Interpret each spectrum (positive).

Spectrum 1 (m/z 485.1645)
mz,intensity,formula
177.0198,100,C9H5O4+
391.1205,100,C23H19O6+ (loss of C6H6O)
195.0306,90,C9H7O5+
107.0501,75,C7H7O+
165.0197,73,C8H5O4+
379.1205,52,C22H19O6+ (loss of C7H6O)
109.0294,42,C6H5O2+
297.0782,42,C17H13O5+ (loss of C12H12O2)
285.0780,28,C16H13O5+
271.0623,21,C15H11O5+
121.0659,21,C8H9O+
183.0304,19,C8H7O5+
253.0510,17,C15H9O4+
273.0776,15,C15H13O5+
81.0342,12,C5H5O+
95.0500,8,C6H7O+
153.0195,7,C7H5O4+
147.0456,5,C9H7O2+
Assignment: Likely formula C29H24O7 ([M+H]+, ion C29H25O7+). This scan alone may not settle the call. Retention time: 399 s.

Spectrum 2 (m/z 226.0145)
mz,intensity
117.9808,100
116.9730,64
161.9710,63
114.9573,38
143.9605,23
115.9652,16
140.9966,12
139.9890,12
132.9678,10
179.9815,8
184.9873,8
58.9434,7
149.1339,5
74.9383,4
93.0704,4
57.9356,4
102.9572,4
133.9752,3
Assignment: Likely inorganic or metal-containing ion. Retention time: 401 s.

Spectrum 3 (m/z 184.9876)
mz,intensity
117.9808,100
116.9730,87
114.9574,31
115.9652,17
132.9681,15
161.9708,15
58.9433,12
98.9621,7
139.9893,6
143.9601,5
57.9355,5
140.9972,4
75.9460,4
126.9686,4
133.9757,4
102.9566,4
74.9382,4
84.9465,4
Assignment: Likely inorganic or metal-containing ion. Retention time: 402 s.

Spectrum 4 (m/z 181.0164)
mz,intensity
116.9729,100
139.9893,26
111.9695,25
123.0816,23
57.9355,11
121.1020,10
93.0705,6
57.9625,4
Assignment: Likely inorganic or metal-containing ion. Retention time: 403 s.

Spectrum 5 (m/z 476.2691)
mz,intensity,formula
119.0866,100,C9H11+
133.0660,87,C9H9O+
107.0864,26,C8H11+
297.1357,24,C15H21O6+ (loss of C11H17NO)
135.0816,23,C9H11O+
279.1253,10,C15H19O5+ (loss of C11H19NO2)
69.0340,8,C4H5O+
147.0671,7,C6H11O4+
129.0557,7,C6H9O3+
57.0343,7,C3H5O+
81.0706,6,C6H9+
286.0157,6,
279.2356,5,C18H31O2+ (loss of C8H7NO5)
281.2825,5,
105.0710,5,C8H9+
91.0549,5,C7H7+
276.6911,5,
169.1035,5,C13H13+
Assignment: Tentative composition C26H38NO7+. This scan alone may not settle the call. Retention time: 404 s.

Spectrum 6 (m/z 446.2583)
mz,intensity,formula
119.0867,100,C9H11+
135.0818,26,C9H11O+
107.0866,19,C8H11+
415.2154,7,C24H31O6+ (loss of CH5N)
69.0341,6,C4H5O+
281.1415,5,
129.0555,3,
147.0664,3,
83.0496,3,
111.0451,2,
57.0342,2,
93.0706,2,
141.0920,2,
91.0551,2,
87.9888,2,
69.0379,2,
Assignment: Likely formula C25H32O6 ([M+NH4]+, ion C25H36NO6+). This scan alone may not settle the call. Retention time: 404 s.
Structure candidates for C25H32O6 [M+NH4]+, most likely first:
- Cc1ccc(C2OC(C(O)CO)C3OC(c4ccc(C)c(C)c4)OC(C)C3O2)cc1C 0.11
- Cc1ccc(C2OC3COC(c4ccc(C(C)C)cc4)OC3C(C(O)CO)O2)cc1C 0.07
- Cc1ccc(C2OCC3OC(c4ccc(C(C)C)cc4)OC(C(O)CO)C3O2)cc1C 0.04
- not listed 0.78

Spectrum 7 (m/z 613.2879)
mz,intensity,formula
462.2714,100,
126.0231,67,C2H8NO3S+
480.2820,56,
498.2927,43,C23H48NO6S2+ (loss of C3HNO4)
337.2549,31,
209.1342,23,
319.2450,21,
516.3043,20,
227.1454,17,
145.1026,13,C11H13+
159.1181,13,C12H15+
213.1660,13,
157.1023,12,C12H13+
208.0653,12,C7H14NO4S+
185.1347,12,
199.1503,11,
105.0710,10,C8H9+
81.0705,10,C6H9+
Assignment: [M+NH4]+ of C26H45NO10S2; a weak lead is 3-Sulfocholyltaurine, CC(CCC(=O)NCCS(=O)(=O)O)C1CCC2C3C(O)CC4CC(OS(=O)(=O)O)CCC4(C)C3CC(O)C12C or something close to it. Likely class: Steroids and steroid derivatives. Retention time: 405 s.
Structure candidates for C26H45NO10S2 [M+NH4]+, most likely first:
- 3-Sulfocholyltaurine, CC(CCC(=O)NCCS(=O)(=O)O)C1CCC2C3C(O)CC4CC(OS(=O)(=O)O)CCC4(C)C3CC(O)C12C 0.26
- CC(CCC(=O)NCCS(=O)(=O)O)C1CCC2C3C(OS(=O)(=O)O)CC4CC(O)CCC4(C)C3CC(O)C12C 0.16
- not listed 0.58

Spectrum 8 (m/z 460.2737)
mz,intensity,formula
119.0851,100,C9H11+
135.0800,18,C9H11O+
107.0852,14,C8H11+
415.2094,8,C24H31O6+ (loss of C2H7N)
69.0333,5,C4H5O+
91.0539,3,
281.1372,3,
83.0488,2,
111.0437,2,
129.0542,2,
133.0645,2,
147.0646,2,
85.0281,2,
57.0335,1,
117.0695,1,
81.0331,1,
Assignment: Tentative composition C26H38NO6+. This scan alone may not settle the call. Retention time: 406 s.

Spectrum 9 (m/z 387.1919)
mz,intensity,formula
175.0148,100,
331.1291,82,C17H19N2O5+ (loss of C4H8)
387.1906,35,C21H27N2O5+ precursor
83.0488,28,C5H7O+
105.0695,19,C8H9+
71.0489,18,C4H7O+
57.0700,16,C4H9+
101.0593,12,C5H9O2+
231.0769,10,C12H11N2O3+ (loss of C9H16O2)
67.0540,7,C5H7+
81.0692,6,C6H9+
275.0686,6,C13H11N2O5+ (loss of C8H16)
149.1086,6,C9H13N2+
91.0543,5,C7H7+
Assignment: Tentative composition C21H27N2O5+. Retention time: 406 s.

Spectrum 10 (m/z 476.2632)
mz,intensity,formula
119.0853,100,C9H11+
133.0644,62,C9H9O+
135.0803,32,C9H11O+
107.0850,24,C8H11+
297.1318,11,C15H21O6+ (loss of C11H17NO)
415.2059,10,
67.0542,9,C5H7+
81.0697,9,C6H9+
69.0334,8,C4H5O+
279.1207,7,C15H19O5+ (loss of C11H19NO2)
413.4449,6,
464.3217,6,
247.0722,5,
55.0542,5,C4H7+
79.0536,5,C6H7+
95.0861,5,C7H11+
57.0701,4,C4H9+
Assignment: Tentative composition C26H38NO7+. This scan alone may not settle the call. Retention time: 407 s.

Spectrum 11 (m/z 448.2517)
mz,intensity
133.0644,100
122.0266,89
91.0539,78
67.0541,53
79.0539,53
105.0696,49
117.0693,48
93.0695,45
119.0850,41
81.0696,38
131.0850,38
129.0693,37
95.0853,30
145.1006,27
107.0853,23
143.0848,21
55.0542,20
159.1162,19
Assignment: Tentative composition C25H36NO6+. What was isolated is the M+2 isotope of that ion. Retention time: 408 s.

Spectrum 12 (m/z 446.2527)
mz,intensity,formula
119.0851,100,C9H11+
135.0799,31,C9H11O+
107.0850,22,C8H11+
415.2096,9,C24H31O6+ (loss of CH5N)
91.0537,8,C7H7+
69.0335,7,C4H5O+
95.0850,5,C7H11+
105.0693,4,C8H9+
67.0541,4,C5H7+
81.0696,3,
149.0954,3,
133.0644,3,
416.6804,3,
134.0941,3,
83.0490,3,
397.3205,3,
129.0529,3,
85.0280,2,
Assignment: Likely formula C25H32O6 ([M+NH4]+, ion C25H36NO6+). Retention time: 408 s.
Structure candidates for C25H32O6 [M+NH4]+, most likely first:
- Cc1ccc(C2OC(C(O)CO)C3OC(c4ccc(C)c(C)c4)OC(C)C3O2)cc1C 0.13
- Cc1ccc(C2OC3COC(c4ccc(C(C)C)cc4)OC3C(C(O)CO)O2)cc1C 0.09
- Cc1ccc(C2OCC3OC(c4ccc(C(C)C)cc4)OC(C(O)CO)C3O2)cc1C 0.05
- not listed 0.73

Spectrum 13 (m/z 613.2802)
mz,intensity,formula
462.2651,100,
126.0215,76,C2H8NO3S+
480.2758,63,
498.2863,46,
337.2505,37,
209.1314,26,
319.2405,19,
516.2986,18,C26H46NO7S+ (loss of H3NO3S)
199.1469,15,C15H19+
227.1423,15,C16H19O+
213.1625,14,
159.1166,14,C12H15+
208.0630,14,
81.0694,11,C6H9+
185.1311,11,C14H17+
145.1009,10,C11H13+
157.1005,10,C12H13+
105.0694,9,C8H9+
Assignment: [M+NH4]+ of C26H45NO10S2; a weak lead is 3-Sulfocholyltaurine, CC(CCC(=O)NCCS(=O)(=O)O)C1CCC2C3C(O)CC4CC(OS(=O)(=O)O)CCC4(C)C3CC(O)C12C or something close to it. Likely class: Steroids and steroid derivatives. Retention time: 408 s.
Structure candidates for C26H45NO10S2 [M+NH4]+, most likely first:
- 3-Sulfocholyltaurine, CC(CCC(=O)NCCS(=O)(=O)O)C1CCC2C3C(O)CC4CC(OS(=O)(=O)O)CCC4(C)C3CC(O)C12C 0.26
- CC(CCC(=O)NCCS(=O)(=O)O)C1CCC2C3C(OS(=O)(=O)O)CC4CC(O)CCC4(C)C3CC(O)C12C 0.16
- not listed 0.58

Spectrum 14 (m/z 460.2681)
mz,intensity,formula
119.0852,100,C9H11+
135.0800,21,C9H11O+
107.0852,14,C8H11+
415.2100,8,C24H31O6+ (loss of C2H7N)
281.1370,4,C15H21O5+ (loss of C11H17NO)
69.0334,4,C4H5O+
91.0539,4,
83.0489,2,
129.0542,2,
147.0647,2,
133.0640,2,
57.0335,1,
85.0281,1,
81.0334,1,
Assignment: Tentative composition C26H38NO6+. This scan alone may not settle the call. Retention time: 409 s.

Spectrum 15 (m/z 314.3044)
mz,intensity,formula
296.2937,100,C19H38NO+ (loss of H2O)
268.0949,40,
81.0695,14,C6H9+
56.0495,11,C3H6N+
55.0542,10,C4H7+
67.0542,10,C5H7+
278.2834,9,C19H36N+ (loss of 2 H2O)
69.0698,8,C5H9+
286.1064,7,
266.2833,7,C18H36N+ (loss of CH4O2)
93.0697,7,C7H9+
95.0851,7,C7H11+
79.0541,7,C6H7+
57.0699,6,C4H9+
109.1005,5,C8H13+
111.1169,5,C8H15+
212.1066,5,
88.9248,5,
Assignment: Tentative composition C19H40NO2+. This scan alone may not settle the call. Retention time: 413 s.

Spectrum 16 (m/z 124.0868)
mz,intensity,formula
124.0866,100,C6H10N3+ precursor
83.0601,15,C4H7N2+ (loss of C2H3N)
107.0603,4,C6H7N2+ (loss of NH3)
96.0444,2,
112.0385,2,
90.0530,2,
77.0089,2,
52.8997,1,
Assignment: Composition C6H10N3+; not identified further. This scan alone may not settle the call. Retention time: 416 s.

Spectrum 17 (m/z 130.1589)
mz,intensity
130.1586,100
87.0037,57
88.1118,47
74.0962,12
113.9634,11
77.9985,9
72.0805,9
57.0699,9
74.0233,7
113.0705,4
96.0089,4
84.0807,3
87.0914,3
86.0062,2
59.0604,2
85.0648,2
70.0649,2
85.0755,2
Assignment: Composition C8H20N+; not identified further. Retention time: 416 s.

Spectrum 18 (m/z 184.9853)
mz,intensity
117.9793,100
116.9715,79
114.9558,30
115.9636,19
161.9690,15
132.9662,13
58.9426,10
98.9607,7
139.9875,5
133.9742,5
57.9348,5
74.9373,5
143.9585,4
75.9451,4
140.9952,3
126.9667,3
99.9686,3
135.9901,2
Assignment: Likely inorganic or metal-containing ion. Retention time: 417 s.

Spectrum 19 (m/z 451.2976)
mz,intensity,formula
81.0697,100,C6H9+
179.0480,94,
76.0213,91,C2H6NS+
162.0214,67,C5H8NO3S+
95.0853,48,C7H11+
116.0161,32,C4H6NOS+
93.0695,28,C7H9+
69.0697,25,C5H9+
121.1007,24,C9H13+
107.0856,23,C8H11+
144.0110,22,C5H6NO2S+
109.1007,21,C8H13+
58.9951,18,C2H3S+
67.0541,18,C5H7+
79.0539,16,C6H7+
149.1323,14,C11H17+
135.1163,12,C10H15+
123.1167,11,C9H15+
Assignment: Likely formula C25H42N2O3S ([M+H]+, ion C25H43N2O3S+). Likely class: Carboxylic acids and derivatives. Retention time: 417 s.
Structure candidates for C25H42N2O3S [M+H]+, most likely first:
- S-[(2E,6E,10E)-geranylgeranyl]-cysteinylglycine, CC(C)=CCCC(C)=CCCC(C)=CCCC(C)=CCSCC(N)C(=O)NCC(=O)O 0.47
- not listed 0.53

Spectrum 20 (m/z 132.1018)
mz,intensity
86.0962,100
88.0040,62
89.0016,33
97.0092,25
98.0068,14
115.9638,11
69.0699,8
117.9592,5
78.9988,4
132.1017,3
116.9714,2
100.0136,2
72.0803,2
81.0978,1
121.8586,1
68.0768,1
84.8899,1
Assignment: Likely formula C6H13NO2 ([M+H]+, ion C6H14NO2+). Some main peaks are unassigned, so the spectrum may be mixed. Retention time: 417 s.

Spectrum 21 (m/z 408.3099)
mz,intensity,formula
355.2613,100,C24H35O2+ (loss of 2 H2O + NH3)
373.2711,46,C24H37O3+ (loss of H2O + NH3)
337.2503,26,C24H33O+ (loss of H9NO3)
408.3103,20,C24H42NO4+ precursor
119.0855,11,C9H11+
121.1005,10,C9H13+
159.1162,10,C12H15+
213.1636,10,C16H21+ (loss of C8H21NO4)
107.0852,9,C8H11+
105.0697,9,C8H9+
95.0850,9,C7H11+
81.0698,9,C6H9+
131.0854,8,C10H11+
93.0696,7,C7H9+
173.1317,7,C13H17+
255.1504,6,
133.1009,6,C10H13+
151.1630,6,
Assignment: [M+NH4]+ of C24H38O4; a weak lead is 7alpha-hydroxy-3-oxo-5beta-cholan-24-oate, CC(CCC(=O)O)C1CCC2C3C(O)CC4CC(=O)CCC4(C)C3CCC12C or something close to it. Likely class: Steroids and steroid derivatives. Retention time: 418 s.
Structure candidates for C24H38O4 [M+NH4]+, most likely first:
- Apocholic acid, CC(CCC(=O)O)C1CCC2=C3CCC4CC(O)CCC4(C)C3CC(O)C21C 0.30
- 7alpha-hydroxy-3-oxo-5beta-cholan-24-oate, CC(CCC(=O)O)C1CCC2C3C(O)CC4CC(=O)CCC4(C)C3CCC12C 0.12
- not listed 0.58

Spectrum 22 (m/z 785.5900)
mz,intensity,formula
357.2769,100,C24H37O2+
95.0852,13,C7H11+
81.0695,12,C6H9+
339.2655,11,C24H35O+
121.1005,9,C9H13+
107.0850,9,C8H11+
93.0695,9,C7H9+
133.1002,8,C10H13+
147.1161,8,C11H15+
109.1009,8,C8H13+
135.1158,8,C10H15+
67.0541,7,C5H7+
215.1783,6,C16H23+
161.1318,6,C12H17+
149.1318,6,C11H17+
195.1370,5,C12H19O2+
119.0853,5,C9H11+
247.1681,5,C16H23O2+
Assignment: Tentative composition C48H81O8+. This scan alone may not settle the call. Retention time: 420 s.

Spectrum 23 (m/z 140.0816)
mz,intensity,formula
98.0710,100,C4H8N3+ (loss of C2H2O)
116.9716,73,
140.0815,52,C6H10N3O+ precursor
122.0712,44,C6H8N3+ (loss of H2O)
99.0551,31,C4H7N2O+ (loss of C2H3N)
58.0288,31,C2H4NO+ (loss of C4H6N2)
58.0652,23,C3H8N+ (loss of C3H2N2O)
57.9348,14,
57.0447,13,C2H5N2+ (loss of C4H5NO)
71.0601,10,C3H7N2+ (loss of C3H3NO)
83.0601,7,C4H7N2+ (loss of C2H3NO)
81.0444,6,C4H5N2+ (loss of C2H5NO)
68.0496,5,C4H6N+ (loss of C2H4N2O)
70.0651,5,C4H8N+ (loss of C2H2N2O)
56.0495,5,C3H6N+ (loss of C3H4N2O)
59.0604,4,C2H7N2+ (loss of C4H3NO)
72.0807,4,
85.0851,4,
Assignment: Tentative composition C6H10N3O+. This scan alone may not settle the call. Retention time: 424 s.

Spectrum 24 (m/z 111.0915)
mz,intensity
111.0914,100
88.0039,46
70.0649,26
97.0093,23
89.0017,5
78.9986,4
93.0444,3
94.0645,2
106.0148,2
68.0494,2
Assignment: Tentative composition C6H11N2+. This scan alone may not settle the call. Retention time: 425 s.

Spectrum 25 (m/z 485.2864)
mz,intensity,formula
313.2731,100,C19H37O3+ (loss of C3H9O6P)
57.0700,30,C4H9+
98.9838,20,H4O4P+
71.0853,19,C5H11+
95.0853,18,C7H11+
81.0697,13,C6H9+
155.0097,12,C3H8O5P+
55.0544,11,C4H7+
85.1009,9,C6H13+
151.0745,8,C9H11O2+
57.0334,8,C3H5O+
83.0853,7,C6H11+
291.2134,6,
107.0851,6,C8H11+
308.8290,6,
157.0336,6,
284.0559,5,
152.9311,5,
Assignment: A weak lead: LPG 16:0, C22H45O9P, [M+H]+. This scan alone may not settle the call. Retention time: 425 s.

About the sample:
Sample origin: Mus musculus
Instrument: Q Exactive
Data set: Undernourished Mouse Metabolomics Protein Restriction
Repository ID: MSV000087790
